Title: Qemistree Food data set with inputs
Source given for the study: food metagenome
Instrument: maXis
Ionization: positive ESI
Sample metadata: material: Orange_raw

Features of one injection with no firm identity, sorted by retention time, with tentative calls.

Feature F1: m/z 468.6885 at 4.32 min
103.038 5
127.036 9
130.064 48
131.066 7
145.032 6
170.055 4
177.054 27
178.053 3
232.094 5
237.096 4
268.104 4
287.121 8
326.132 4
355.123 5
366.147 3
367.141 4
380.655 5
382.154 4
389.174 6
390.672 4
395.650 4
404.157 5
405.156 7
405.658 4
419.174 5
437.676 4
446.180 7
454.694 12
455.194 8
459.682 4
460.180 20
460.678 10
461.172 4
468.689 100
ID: Low-mass fragments fit 130.064 C9H8N+, 103.038 C4H7O3+.

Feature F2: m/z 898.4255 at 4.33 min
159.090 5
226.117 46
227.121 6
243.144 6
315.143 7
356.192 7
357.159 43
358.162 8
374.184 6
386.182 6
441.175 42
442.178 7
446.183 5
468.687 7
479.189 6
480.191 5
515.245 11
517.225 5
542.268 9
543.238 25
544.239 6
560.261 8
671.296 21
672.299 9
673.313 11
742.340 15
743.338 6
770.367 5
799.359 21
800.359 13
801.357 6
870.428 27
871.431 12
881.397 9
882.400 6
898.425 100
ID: Mass differences fit NH3 to 881.397, CO to 870.428.

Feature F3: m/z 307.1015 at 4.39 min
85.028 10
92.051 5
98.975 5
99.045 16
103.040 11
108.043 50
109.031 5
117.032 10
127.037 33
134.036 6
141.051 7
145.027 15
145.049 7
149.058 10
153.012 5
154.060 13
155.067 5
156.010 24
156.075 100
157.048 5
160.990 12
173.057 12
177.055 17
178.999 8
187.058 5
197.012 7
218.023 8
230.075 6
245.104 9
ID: Mass differences fit C6H12O6 to 127.037. Low-mass fragments fit 99.045 C5H7O2+, 85.028 C4H5O2+.

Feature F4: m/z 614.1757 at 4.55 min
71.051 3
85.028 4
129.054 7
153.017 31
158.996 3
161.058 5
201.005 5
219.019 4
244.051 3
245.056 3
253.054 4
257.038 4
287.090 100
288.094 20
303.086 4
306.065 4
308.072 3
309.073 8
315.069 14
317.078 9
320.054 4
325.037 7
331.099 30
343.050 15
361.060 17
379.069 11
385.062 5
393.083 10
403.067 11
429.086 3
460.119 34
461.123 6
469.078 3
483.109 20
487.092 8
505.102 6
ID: Ranked ion formulas (unconfirmed): C26H32NO16+ 0.09.

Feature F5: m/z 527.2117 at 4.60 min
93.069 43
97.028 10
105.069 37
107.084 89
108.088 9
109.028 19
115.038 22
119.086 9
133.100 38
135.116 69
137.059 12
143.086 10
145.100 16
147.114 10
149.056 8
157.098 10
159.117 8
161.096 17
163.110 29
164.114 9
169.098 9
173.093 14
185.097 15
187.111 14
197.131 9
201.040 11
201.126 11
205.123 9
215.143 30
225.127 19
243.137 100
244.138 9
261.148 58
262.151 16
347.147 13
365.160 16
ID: Best ion formula, uncertain: C25H35O12+.
Fragment ions: 93.069 C7H9+; 97.028 C5H5O2+; 105.069 C8H9+; 107.084 C8H11+; 109.028 C6H5O2+; 115.038 C5H7O3+; 133.100 C10H13+; 135.116 C10H15+; 137.059 C8H9O2+; 145.100 C11H13+; 147.114 C11H15+; 159.117 C12H15+; 161.096 C11H13O+; 163.110 C11H15O+; 173.093 C12H13O+; 187.111 C13H15O+; 197.131 C15H17+; 201.040 C8H9O6+; 201.126 C14H17O+; 215.143 C15H19O+; 225.127 C16H17O+; 243.137 C16H19O2+; 261.148 C16H21O3+; 347.147 C19H23O6+; 365.160 C19H25O7+

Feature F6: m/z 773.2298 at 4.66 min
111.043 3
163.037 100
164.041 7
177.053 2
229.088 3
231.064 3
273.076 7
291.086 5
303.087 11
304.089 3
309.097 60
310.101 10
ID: [M+H]+ of C37H40O18; a weak lead is COc1ccc(C2CC(=O)c3c(O)cc(OC4OC(COC5OC(C)C(O)C(O)C5O)C(O)C(OC(=O)C=Cc5ccc(O)c(O)c5)C4O)cc3O2)cc1O or something close to it.
Fragment ions: 163.037 C9H7O3+; 273.076 C15H13O5+; 291.086 C15H15O6+; 303.087 C16H15O6+; 309.097 C15H17O7+

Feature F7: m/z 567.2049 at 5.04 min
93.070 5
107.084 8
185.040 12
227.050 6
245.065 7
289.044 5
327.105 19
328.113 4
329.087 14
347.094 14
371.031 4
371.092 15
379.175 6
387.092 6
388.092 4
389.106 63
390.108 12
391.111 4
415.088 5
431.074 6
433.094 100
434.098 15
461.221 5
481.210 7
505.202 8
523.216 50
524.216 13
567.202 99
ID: Ranked ion formulas (unconfirmed): C25H36NaO13+ 0.22.

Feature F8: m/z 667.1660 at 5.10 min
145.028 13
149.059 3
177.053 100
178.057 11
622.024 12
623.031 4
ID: Best ion formula, uncertain: C33H31O15+.
Fragment ions: 145.028 C9H5O2+; 177.053 C10H9O3+

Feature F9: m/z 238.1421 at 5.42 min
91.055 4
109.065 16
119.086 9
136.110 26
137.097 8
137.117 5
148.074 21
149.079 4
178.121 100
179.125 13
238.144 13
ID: C13H20NO3+; most likely C13H19NO3 as [M+H]+. No structure assigned.
Fragment ions: 109.065 C7H9O+; 119.086 C9H11+; 136.110 C9H14N+; 137.097 C9H13O+; 148.074 C9H10NO+ (loss of C4H10O2); 178.121 C11H16NO+ (loss of C2H4O2); 238.144 C13H20NO3+ (precursor)

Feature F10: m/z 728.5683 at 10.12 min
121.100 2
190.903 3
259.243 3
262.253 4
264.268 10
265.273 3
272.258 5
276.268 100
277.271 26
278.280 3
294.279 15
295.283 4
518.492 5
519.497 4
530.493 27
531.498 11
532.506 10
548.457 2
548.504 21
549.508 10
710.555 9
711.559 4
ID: C41H78NO9+; most likely C41H77NO9 as [M+H]+. No structure assigned. Class: Sphingolipids. This scan alone may not settle the call.
Fragment ions: 264.268 C18H34N+; 272.258 C16H34NO2+; 276.268 C19H34N+; 294.279 C19H36NO+; 518.492 C34H64NO2+; 530.493 C35H64NO2+; 532.506 C35H66NO2+; 548.504 C35H66NO3+; 710.555 C41H76NO8+ (loss of H2O)

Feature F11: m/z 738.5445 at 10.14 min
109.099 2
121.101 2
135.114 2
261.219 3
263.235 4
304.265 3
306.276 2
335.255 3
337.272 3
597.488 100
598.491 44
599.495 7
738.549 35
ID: Ranked ion formulas (unconfirmed): C40H77NNaO9+ 0.08.

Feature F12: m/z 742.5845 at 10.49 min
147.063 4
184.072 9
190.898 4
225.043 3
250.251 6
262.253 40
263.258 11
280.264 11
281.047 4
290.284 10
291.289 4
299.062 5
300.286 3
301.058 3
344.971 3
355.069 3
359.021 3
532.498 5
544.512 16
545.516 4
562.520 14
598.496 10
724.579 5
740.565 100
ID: The ion is C42H80NO9+.

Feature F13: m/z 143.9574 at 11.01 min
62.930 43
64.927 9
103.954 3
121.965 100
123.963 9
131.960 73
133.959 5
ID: Likely inorganic or metal-containing ion.

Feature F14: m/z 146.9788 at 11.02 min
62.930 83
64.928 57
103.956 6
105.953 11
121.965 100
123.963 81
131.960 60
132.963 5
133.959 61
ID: Likely inorganic or metal-containing ion.

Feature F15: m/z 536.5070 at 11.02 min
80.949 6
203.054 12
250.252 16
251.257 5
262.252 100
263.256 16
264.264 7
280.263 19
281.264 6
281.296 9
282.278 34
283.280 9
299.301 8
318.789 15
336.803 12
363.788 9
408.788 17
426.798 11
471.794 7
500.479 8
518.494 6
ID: C34H66NO3+; most likely C34H65NO3 as [M+H]+. No structure assigned. This scan alone may not settle the call.
Fragment ions: 250.252 C17H32N+; 262.252 C18H32N+; 264.264 C18H34N+; 280.263 C18H34NO+; 282.278 C18H36NO+; 500.479 C34H62NO+ (loss of 2 H2O); 518.494 C34H64NO2+ (loss of H2O)
